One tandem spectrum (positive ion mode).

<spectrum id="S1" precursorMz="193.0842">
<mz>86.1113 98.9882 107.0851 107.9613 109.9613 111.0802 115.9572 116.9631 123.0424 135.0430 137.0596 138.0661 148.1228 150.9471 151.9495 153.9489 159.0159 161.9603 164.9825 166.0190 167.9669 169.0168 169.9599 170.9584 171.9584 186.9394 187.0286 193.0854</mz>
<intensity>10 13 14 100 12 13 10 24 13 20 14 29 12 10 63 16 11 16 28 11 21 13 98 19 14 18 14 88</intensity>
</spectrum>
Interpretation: No confident match or formula. Elutes at 4.9 min.

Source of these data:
Instrument: maXis 4G
Study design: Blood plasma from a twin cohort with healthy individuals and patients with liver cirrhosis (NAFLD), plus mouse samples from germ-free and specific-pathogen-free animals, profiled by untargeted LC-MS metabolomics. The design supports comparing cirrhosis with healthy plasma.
This injection: run type: blank
Dataset: Nobel twin study blood plasma
